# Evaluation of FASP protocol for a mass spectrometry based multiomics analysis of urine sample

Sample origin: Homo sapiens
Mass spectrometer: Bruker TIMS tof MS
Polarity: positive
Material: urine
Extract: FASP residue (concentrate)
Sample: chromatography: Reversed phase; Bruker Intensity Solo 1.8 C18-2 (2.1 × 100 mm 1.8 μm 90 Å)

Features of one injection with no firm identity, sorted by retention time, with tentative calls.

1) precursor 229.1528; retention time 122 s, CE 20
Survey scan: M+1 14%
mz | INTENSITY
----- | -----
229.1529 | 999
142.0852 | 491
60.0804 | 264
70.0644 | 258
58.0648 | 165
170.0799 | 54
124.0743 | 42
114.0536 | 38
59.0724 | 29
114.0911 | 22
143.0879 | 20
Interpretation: [M]+ of C11H21N2O3; best candidate, uncertain: Tmap, CC(C(=O)N1CCCC1C(=O)[O-])[N+](C)(C)C. Likely class: Carboxylic acids and derivatives. Confidence 0.70.
Possible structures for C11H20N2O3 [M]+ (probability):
  70% Tmap, CC(C(=O)N1CCCC1C(=O)[O-])[N+](C)(C)C
  30% something else
Peak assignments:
  m/z 229.1529 C11H21N2O3+ precursor
  m/z 170.0799 C8H12NO3+
  m/z 142.0852 C7H12NO2+
  m/z 124.0743 C7H10NO+
  m/z 114.0911 C6H12NO+
  m/z 114.0536 C5H8NO2+
  m/z 70.0644 C4H8N+
  m/z 60.0804 C3H10N+
  m/z 58.0648 C3H8N+

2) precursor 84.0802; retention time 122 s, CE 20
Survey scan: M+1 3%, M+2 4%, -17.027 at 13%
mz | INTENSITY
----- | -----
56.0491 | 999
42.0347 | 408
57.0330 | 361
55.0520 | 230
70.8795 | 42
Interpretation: Best ion formula, uncertain: C5H10N+.

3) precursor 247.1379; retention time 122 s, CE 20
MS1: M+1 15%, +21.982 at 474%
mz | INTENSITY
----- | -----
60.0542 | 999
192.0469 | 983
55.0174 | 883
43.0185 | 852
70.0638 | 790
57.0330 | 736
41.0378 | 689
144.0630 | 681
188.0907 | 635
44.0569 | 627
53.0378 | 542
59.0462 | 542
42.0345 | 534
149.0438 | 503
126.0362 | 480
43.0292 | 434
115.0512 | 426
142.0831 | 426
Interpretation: Low-mass fragments fit 41.0378 C3H5+.

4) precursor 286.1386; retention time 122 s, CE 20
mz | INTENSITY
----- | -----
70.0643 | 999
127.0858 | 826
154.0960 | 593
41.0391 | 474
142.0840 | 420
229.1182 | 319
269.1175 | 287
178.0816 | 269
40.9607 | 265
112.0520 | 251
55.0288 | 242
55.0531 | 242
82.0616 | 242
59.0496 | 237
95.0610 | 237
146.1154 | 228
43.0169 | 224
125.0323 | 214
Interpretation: Low-mass fragments fit 154.0960 C7H12N3O+, 127.0858 C6H11N2O+, 70.0643 C4H8N+, 55.0288 C2H3N2+. Commonly read as 70.0643 (proline immonium), though other structures fit. Candidate ion formulas, none certain: C13H16N7O+, score 0.27.

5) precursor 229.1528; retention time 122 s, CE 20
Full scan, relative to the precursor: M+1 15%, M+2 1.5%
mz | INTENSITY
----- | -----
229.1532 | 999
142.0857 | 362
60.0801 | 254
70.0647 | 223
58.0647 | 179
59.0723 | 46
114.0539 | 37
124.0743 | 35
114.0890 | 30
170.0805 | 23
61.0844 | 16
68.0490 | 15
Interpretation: [M]+ of C11H21N2O3; best candidate, uncertain: Tmap, CC(C(=O)N1CCCC1C(=O)[O-])[N+](C)(C)C. Confidence 0.69.
Possible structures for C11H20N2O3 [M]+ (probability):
  69% Tmap, CC(C(=O)N1CCCC1C(=O)[O-])[N+](C)(C)C
  31% something else
Peak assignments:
  m/z 229.1532 C11H21N2O3+ precursor
  m/z 170.0805 C8H12NO3+
  m/z 142.0857 C7H12NO2+
  m/z 124.0743 C7H10NO+
  m/z 114.0539 C5H8NO2+
  m/z 70.0647 C4H8N+
  m/z 68.0490 C4H6N+
  m/z 60.0801 C3H10N+
  m/z 58.0647 C3H8N+

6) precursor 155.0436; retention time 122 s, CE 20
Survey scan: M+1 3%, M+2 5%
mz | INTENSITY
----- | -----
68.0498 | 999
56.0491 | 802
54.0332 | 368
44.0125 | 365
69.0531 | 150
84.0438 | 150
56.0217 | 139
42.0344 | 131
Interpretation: Ion C6H7N2O3+, likely [M+H]+ of C6H6N2O3; structure open. Confidence 0.77.
Possible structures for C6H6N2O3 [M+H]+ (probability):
  28% Acipimox, Cc1cnc(C(=O)O)c[n+]1[O-]
  72% something else
Peak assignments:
  m/z 84.0438 C4H6NO+
  m/z 68.0498 C4H6N+
  m/z 56.0491 C3H6N+
  m/z 54.0332 C3H4N+
  m/z 44.0125 CH2NO+
  m/z 42.0344 C2H4N+

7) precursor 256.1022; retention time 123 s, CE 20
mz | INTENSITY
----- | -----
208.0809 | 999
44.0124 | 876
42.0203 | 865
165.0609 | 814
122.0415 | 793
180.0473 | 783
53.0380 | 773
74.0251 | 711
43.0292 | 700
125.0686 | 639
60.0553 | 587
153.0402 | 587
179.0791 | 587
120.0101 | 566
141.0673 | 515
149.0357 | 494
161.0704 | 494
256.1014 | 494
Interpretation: [M+H]+ of C9H13N5O4; a weak lead is 7,8-Dihydroneopterin, N=c1nc(O)c2c([nH]1)NCC(C(O)C(O)CO)=N2 or something close to it. This scan alone may not settle the call. Confidence 0.66.
Possible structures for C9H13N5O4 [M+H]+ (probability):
  39% 7,8-Dihydroneopterin, N=c1nc(O)c2c([nH]1)NCC(C(O)C(O)CO)=N2
  17% Nc1nc2c(c(=O)[nH]1)NCC(C(O)C(O)CO)=N2
  6% 2-amino-8-(2,3,4-trihydroxybutyl)-1,7-dihydropurin-6-one, Nc1nc2nc(CC(O)C(O)CO)[nH]c2c(=O)[nH]1
  3% Nc1nc2c(c(=O)[nH]1)NC1C(N2)OCC(O)C1O
  35% something else
Peak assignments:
  m/z 256.1014 C9H14N5O4+ precursor
  m/z 208.0809 C8H10N5O2+
  m/z 179.0791 C7H9N5O+•
  m/z 153.0402 C5H5N4O2+
  m/z 53.0380 C4H5+
  m/z 44.0124 CH2NO+

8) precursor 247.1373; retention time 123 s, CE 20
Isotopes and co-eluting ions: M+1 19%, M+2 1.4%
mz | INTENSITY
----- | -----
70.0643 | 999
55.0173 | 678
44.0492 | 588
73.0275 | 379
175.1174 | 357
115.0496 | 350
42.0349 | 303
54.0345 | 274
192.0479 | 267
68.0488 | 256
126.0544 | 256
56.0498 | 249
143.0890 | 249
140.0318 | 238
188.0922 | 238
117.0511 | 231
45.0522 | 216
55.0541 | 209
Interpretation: Low-mass fragments fit 70.0643 C4H8N+, 55.0541 C4H7+, 55.0173 C3H3O+, 44.0492 C2H6N+. Commonly read as 70.0643 (proline immonium), though other structures fit. Candidate ion formulas, none certain: C9H19N4O4+, score 0.31.

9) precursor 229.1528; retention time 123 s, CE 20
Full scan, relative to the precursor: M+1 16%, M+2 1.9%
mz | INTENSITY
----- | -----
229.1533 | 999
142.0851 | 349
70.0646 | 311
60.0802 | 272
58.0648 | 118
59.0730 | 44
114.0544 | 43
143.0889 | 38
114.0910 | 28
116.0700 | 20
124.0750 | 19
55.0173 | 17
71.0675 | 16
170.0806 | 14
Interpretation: [M]+ of C11H21N2O3; best candidate, uncertain: Tmap, CC(C(=O)N1CCCC1C(=O)[O-])[N+](C)(C)C. Confidence 0.69.
Possible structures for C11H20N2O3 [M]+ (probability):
  69% Tmap, CC(C(=O)N1CCCC1C(=O)[O-])[N+](C)(C)C
  31% something else
Peak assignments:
  m/z 229.1533 C11H21N2O3+ precursor
  m/z 170.0806 C8H12NO3+
  m/z 142.0851 C7H12NO2+
  m/z 124.0750 C7H10NO+
  m/z 116.0700 C5H10NO2+
  m/z 114.0910 C6H12NO+
  m/z 114.0544 C5H8NO2+
  m/z 70.0646 C4H8N+
  m/z 60.0802 C3H10N+
  m/z 58.0648 C3H8N+
  m/z 55.0173 C3H3O+

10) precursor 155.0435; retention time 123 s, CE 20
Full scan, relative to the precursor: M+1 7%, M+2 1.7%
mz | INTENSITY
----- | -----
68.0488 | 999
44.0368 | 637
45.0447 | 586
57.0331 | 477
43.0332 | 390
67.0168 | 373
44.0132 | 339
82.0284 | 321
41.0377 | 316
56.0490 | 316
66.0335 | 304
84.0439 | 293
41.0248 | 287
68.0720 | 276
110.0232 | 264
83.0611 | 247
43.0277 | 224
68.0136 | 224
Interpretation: [M+H]+ of C6H6N2O3; best candidate, uncertain: Acipimox, Cc1cnc(C(=O)O)c[n+]1[O-]. Confidence 0.57.
Possible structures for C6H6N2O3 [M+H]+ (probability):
  57% Acipimox, Cc1cnc(C(=O)O)c[n+]1[O-]
  43% something else
Peak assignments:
  m/z 110.0232 C5H4NO2+
  m/z 84.0439 C4H6NO+
  m/z 82.0284 C4H4NO+
  m/z 68.0488 C4H6N+
  m/z 67.0168 C4H3O+
  m/z 66.0335 C4H4N+
  m/z 57.0331 C3H5O+
  m/z 56.0490 C3H6N+
  m/z 44.0132 CH2NO+
  m/z 41.0377 C3H5+

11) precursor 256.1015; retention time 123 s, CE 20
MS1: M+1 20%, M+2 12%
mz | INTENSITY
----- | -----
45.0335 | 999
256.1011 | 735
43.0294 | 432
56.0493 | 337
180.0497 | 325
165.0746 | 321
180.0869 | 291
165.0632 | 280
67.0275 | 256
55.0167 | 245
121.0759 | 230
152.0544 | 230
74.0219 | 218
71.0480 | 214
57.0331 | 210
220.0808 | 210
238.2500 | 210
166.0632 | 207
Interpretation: Best ion formula, uncertain: C9H14N5O4+. Confidence 0.66.
Possible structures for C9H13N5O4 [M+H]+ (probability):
  24% ganciclovir, Nc1nc2c(ncn2COC(CO)CO)c(=O)[nH]1
  11% Nc1nc2c(c(=O)[nH]1)NCC(C(O)C(O)CO)=N2
  5% 2-amino-9-(2,3-dihydroxypropoxymethyl)-1H-purin-6-one, Nc1nc2c(ncn2COCC(O)CO)c(=O)[nH]1
  3% 2-amino-9-(1,4-dihydroxybutan-2-yloxy)-1H-purin-6-one, Nc1nc2c(ncn2OC(CO)CCO)c(=O)[nH]1
  57% something else
Peak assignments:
  m/z 256.1011 C9H14N5O4+ precursor
  m/z 220.0808 C9H10N5O2+
  m/z 180.0869 C7H10N5O+
  m/z 180.0497 C6H6N5O2+
  m/z 165.0632 C6H7N5O+•
  m/z 121.0759 C7H9N2+
  m/z 71.0480 C4H7O+
  m/z 57.0331 C3H5O+
  m/z 56.0493 C3H6N+
  m/z 55.0167 C3H3O+
  m/z 45.0335 C2H5O+

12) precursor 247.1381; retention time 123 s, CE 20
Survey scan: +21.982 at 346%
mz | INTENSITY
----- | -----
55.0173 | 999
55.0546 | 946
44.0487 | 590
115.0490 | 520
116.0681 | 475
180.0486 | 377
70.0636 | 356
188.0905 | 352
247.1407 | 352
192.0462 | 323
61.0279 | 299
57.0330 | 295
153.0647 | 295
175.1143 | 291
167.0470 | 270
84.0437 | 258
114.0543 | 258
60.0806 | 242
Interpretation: Low-mass fragments fit 115.0490 C4H7N2O2+, 114.0543 C5H8NO2+, 84.0437 C4H6NO+, 60.0806 C3H10N+, 44.0487 C2H6N+. Commonly read as 84.0437 (glutamate or glutamine fragment), though other structures fit.

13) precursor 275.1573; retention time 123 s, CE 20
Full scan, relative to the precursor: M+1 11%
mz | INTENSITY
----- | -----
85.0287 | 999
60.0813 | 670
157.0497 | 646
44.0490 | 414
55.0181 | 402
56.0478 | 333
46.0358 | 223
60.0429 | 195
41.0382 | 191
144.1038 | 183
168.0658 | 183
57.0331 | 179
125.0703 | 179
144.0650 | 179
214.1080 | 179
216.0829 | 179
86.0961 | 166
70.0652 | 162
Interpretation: Best ion formula, uncertain: C12H23N2O5+. Confidence 0.57.
Peak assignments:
  m/z 144.0650 C6H10NO3+
  m/z 125.0703 C6H9N2O+
  m/z 86.0961 C5H12N+
  m/z 85.0287 C4H5O2+
  m/z 70.0652 C4H8N+
  m/z 60.0813 C3H10N+
  m/z 57.0331 C3H5O+
  m/z 55.0181 C3H3O+
  m/z 44.0490 C2H6N+
  m/z 41.0382 C3H5+

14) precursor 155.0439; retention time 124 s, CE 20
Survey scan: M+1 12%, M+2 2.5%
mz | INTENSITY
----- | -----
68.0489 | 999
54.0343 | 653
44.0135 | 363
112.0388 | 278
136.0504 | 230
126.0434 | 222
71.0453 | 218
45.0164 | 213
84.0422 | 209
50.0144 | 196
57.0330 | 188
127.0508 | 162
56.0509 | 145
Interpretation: Best ion formula, uncertain: C6H7N2O3+. Confidence 0.71.
Possible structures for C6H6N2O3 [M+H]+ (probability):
  30% Acipimox, Cc1cnc(C(=O)O)c[n+]1[O-]
  70% something else
Peak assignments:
  m/z 112.0388 C5H6NO2+
  m/z 68.0489 C4H6N+
  m/z 57.0330 C3H5O+
  m/z 54.0343 C3H4N+
  m/z 50.0144 C4H2+•
  m/z 44.0135 CH2NO+

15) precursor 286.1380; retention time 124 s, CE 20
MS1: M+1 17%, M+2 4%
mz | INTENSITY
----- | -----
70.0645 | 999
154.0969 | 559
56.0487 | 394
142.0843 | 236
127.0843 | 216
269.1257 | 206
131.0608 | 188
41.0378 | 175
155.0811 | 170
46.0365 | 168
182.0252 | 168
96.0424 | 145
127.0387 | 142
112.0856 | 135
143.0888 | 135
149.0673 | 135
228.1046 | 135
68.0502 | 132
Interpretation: Ion C12H20N3O5+, likely [M+H]+ of C12H19N3O5; structure open. This scan alone may not settle the call. Confidence 0.73.
Possible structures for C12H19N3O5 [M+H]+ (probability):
  12% CC(=O)NCCc1cn(C2OC(CO)C(O)C2O)cn1 (in silico)
  88% something else
Peak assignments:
  m/z 155.0811 C7H11N2O2+
  m/z 154.0969 C7H12N3O+
  m/z 142.0843 C7H12NO2+
  m/z 127.0387 C6H7O3+
  m/z 112.0856 C5H10N3+
  m/z 70.0645 C4H8N+
  m/z 56.0487 C3H6N+
  m/z 41.0378 C3H5+

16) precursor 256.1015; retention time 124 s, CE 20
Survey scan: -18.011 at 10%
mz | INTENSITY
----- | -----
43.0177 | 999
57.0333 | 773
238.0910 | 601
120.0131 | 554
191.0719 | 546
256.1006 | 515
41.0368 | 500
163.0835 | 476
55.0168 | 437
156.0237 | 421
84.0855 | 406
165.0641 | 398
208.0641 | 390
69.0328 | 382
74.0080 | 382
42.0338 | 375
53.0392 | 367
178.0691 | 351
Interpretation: Precursor loses H2O to 238.0910. Low-mass fragments fit 57.0333 C3H5O+, 43.0177 C2H3O+, 42.0338 C2H4N+.

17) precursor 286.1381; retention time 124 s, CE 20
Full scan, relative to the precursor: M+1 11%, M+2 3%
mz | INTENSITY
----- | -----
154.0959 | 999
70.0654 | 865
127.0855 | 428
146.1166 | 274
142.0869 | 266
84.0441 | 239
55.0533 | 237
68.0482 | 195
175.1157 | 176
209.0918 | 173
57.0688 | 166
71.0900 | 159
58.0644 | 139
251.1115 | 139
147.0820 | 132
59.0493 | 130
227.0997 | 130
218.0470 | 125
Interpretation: Ion C12H20N3O5+, likely [M+H]+ of C12H19N3O5; structure open. This scan alone may not settle the call. Confidence 0.72.
Possible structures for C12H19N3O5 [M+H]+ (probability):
  12% CC(=O)NCCc1cn(C2OC(CO)C(O)C2O)cn1 (in silico)
  88% something else
Peak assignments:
  m/z 154.0959 C7H12N3O+
  m/z 146.1166 C7H16NO2+
  m/z 127.0855 C6H11N2O+
  m/z 84.0441 C4H6NO+
  m/z 70.0654 C4H8N+
  m/z 68.0482 C4H6N+
  m/z 59.0493 C3H7O+
  m/z 58.0644 C3H8N+
  m/z 57.0688 C4H9+
  m/z 55.0533 C4H7+

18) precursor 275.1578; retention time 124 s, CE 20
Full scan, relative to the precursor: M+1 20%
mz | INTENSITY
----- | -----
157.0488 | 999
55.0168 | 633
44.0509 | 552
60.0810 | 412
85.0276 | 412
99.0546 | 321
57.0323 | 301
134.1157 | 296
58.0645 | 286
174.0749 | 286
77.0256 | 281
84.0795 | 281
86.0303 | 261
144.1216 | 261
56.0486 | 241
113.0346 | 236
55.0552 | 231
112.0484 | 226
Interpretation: Low-mass fragments fit 174.0749 C7H12NO4+, 157.0488 C7H9O4+, 99.0546 C4H7N2O+, 85.0276 C4H5O2+, 58.0645 C3H8N+, 56.0486 C3H6N+. Commonly read as 85.0276 (the acylcarnitine marker), though other structures fit.

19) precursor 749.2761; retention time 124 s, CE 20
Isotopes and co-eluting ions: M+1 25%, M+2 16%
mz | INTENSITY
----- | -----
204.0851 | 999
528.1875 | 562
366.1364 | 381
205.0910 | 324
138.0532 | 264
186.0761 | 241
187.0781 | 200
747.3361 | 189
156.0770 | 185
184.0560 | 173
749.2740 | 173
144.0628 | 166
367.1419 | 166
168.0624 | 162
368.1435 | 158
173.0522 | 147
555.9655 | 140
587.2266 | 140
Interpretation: Ion C28H49N2O21+, likely [M+H]+ of C28H48N2O21; structure open. Confidence 0.82.
Possible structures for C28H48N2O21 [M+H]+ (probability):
  6% beta-Galp-(1->3)-[beta-Galp-(1->4)-GlcpNAc-(1->6)]-GalpNAc, CC(=O)NC1C(OCC2OC(O)C(NC(C)=O)C(OC3OC(CO)C(O)C(O)C3O)C2O)OC(CO)C(OC2OC(CO)C(O)C(O)C2O)C1O
  5% CC(=O)NC1C(OCC2OC(OC3C(O)C(CO)OC(O)C3NC(C)=O)C(O)C(O)C2O)OC(CO)C(OC2OC(CO)C(O)C(O)C2O)C1O
  4% Glycan Man2a, CC(=O)NC1C(O)OC(CO)C(OC2OC(CO)C(OC3OC(COC4OC(CO)C(O)C(O)C4O)C(O)C(O)C3O)C(O)C2NC(C)=O)C1O
  85% something else
Peak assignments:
  m/z 749.2740 C28H49N2O21+ precursor
  m/z 587.2266 C22H39N2O16+
  m/z 528.1875 C20H34NO15+
  m/z 368.1435 C18H24O8+•
  m/z 366.1364 C14H24NO10+
  m/z 204.0851 C8H14NO5+
  m/z 138.0532 C7H8NO2+

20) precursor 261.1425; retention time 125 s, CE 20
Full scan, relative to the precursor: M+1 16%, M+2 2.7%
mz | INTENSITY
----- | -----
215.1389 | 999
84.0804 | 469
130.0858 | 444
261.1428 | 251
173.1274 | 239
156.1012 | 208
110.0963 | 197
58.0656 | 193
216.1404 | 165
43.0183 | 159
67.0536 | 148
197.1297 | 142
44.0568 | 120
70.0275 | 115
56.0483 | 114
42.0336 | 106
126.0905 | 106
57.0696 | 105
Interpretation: Best ion formula, uncertain: C11H21N2O5+. Confidence 0.87.
Possible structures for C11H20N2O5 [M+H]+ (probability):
  13% CC(=O)NC(CCCCNC(C)C(=O)O)C(=O)O
  87% something else
Peak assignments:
  m/z 261.1428 C11H21N2O5+ precursor
  m/z 173.1274 C8H17N2O2+
  m/z 156.1012 C8H14NO2+
  m/z 130.0858 C6H12NO2+
  m/z 126.0905 C7H12NO+
  m/z 110.0963 C7H12N+
  m/z 84.0804 C5H10N+
  m/z 70.0275 C3H4NO+
  m/z 67.0536 C5H7+
  m/z 58.0656 C3H8N+
  m/z 57.0696 C4H9+
  m/z 56.0483 C3H6N+
  m/z 43.0183 C2H3O+
  m/z 42.0336 C2H4N+

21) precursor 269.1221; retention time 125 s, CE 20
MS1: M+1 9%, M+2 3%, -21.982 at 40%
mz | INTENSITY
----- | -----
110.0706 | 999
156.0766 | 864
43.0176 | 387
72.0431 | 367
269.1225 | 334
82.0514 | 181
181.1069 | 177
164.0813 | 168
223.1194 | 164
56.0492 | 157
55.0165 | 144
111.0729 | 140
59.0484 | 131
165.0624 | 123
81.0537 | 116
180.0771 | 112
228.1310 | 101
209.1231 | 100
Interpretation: [M+H]+ of C11H16N4O4; best candidate, uncertain: N-Acetyl-L-carnosine, CC(=O)NCCC(=O)NC(Cc1cnc[nH]1)C(=O)O. Confidence 0.57.
Possible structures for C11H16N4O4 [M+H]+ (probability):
  57% N-Acetyl-L-carnosine, CC(=O)NCCC(=O)NC(Cc1cnc[nH]1)C(=O)O
  43% something else
Peak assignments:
  m/z 269.1225 C11H17N4O4+ precursor
  m/z 181.1069 C8H13N4O+
  m/z 164.0813 C8H10N3O+
  m/z 110.0706 C5H8N3+
  m/z 72.0431 C3H6NO+
  m/z 59.0484 C3H7O+
  m/z 56.0492 C3H6N+
  m/z 43.0176 C2H3O+

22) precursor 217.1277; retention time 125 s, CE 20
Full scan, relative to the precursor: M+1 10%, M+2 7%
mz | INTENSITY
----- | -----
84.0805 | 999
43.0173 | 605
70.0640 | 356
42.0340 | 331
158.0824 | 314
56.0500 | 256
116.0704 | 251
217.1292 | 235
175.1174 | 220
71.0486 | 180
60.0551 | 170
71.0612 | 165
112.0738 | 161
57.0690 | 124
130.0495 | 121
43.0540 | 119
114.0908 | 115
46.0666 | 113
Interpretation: Best ion formula, uncertain: C8H17N4O3+. Confidence 0.81.
Peak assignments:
  m/z 217.1292 C8H17N4O3+ precursor
  m/z 175.1174 C6H15N4O2+
  m/z 130.0495 C5H8NO3+
  m/z 116.0704 C5H10NO2+
  m/z 114.0908 C6H12NO+
  m/z 84.0805 C5H10N+
  m/z 71.0486 C4H7O+
  m/z 70.0640 C4H8N+
  m/z 57.0690 C4H9+
  m/z 56.0500 C3H6N+
  m/z 43.0540 C3H7+
  m/z 43.0173 C2H3O+
  m/z 42.0340 C2H4N+

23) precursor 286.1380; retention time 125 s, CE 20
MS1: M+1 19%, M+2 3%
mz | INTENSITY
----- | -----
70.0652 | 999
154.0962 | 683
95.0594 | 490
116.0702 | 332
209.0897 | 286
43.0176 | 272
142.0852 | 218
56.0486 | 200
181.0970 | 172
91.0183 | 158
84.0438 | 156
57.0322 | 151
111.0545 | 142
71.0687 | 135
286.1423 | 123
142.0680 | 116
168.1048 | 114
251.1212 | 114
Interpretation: Ion C12H20N3O5+, likely [M+H]+ of C12H19N3O5; structure open. This scan alone may not settle the call. Confidence 0.72.
Possible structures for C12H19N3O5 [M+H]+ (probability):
  12% CC(=O)NCCc1cn(C2OC(CO)C(O)C2O)cn1 (in silico)
  88% something else
Peak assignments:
  m/z 209.0897 C10H13N2O3+
  m/z 154.0962 C7H12N3O+
  m/z 142.0852 C7H12NO2+
  m/z 116.0702 C5H10NO2+
  m/z 111.0545 C5H7N2O+
  m/z 95.0594 C5H7N2+
  m/z 84.0438 C4H6NO+
  m/z 70.0652 C4H8N+
  m/z 56.0486 C3H6N+
  m/z 43.0176 C2H3O+

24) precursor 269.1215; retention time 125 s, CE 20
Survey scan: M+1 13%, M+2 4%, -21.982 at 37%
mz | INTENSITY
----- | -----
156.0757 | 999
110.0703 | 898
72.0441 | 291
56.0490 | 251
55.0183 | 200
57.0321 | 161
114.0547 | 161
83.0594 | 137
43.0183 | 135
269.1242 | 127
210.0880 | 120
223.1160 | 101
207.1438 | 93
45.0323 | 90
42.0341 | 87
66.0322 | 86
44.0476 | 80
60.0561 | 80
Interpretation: [M+H]+ of C11H16N4O4; best candidate, uncertain: N-Acetyl-L-carnosine, CC(=O)NCCC(=O)NC(Cc1cnc[nH]1)C(=O)O. Confidence 0.58.
Possible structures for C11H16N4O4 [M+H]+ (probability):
  58% N-Acetyl-L-carnosine, CC(=O)NCCC(=O)NC(Cc1cnc[nH]1)C(=O)O
  42% something else
Peak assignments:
  m/z 269.1242 C11H17N4O4+ precursor
  m/z 156.0757 C6H10N3O2+
  m/z 114.0547 C5H8NO2+
  m/z 110.0703 C5H8N3+
  m/z 83.0594 C4H7N2+
  m/z 72.0441 C3H6NO+
  m/z 56.0490 C3H6N+
  m/z 55.0183 C3H3O+
  m/z 45.0323 C2H5O+
  m/z 43.0183 C2H3O+
  m/z 42.0341 C2H4N+

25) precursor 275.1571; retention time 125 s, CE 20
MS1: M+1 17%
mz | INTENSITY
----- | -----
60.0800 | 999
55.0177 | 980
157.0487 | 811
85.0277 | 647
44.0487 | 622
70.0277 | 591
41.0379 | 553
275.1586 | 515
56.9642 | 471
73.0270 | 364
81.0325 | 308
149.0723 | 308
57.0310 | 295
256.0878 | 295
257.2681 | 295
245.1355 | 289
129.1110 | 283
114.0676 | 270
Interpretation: Low-mass fragments fit 70.0277 C3H4NO+, 60.0800 C3H10N+, 55.0177 C3H3O+, 44.0487 C2H6N+, 41.0379 C3H5+.
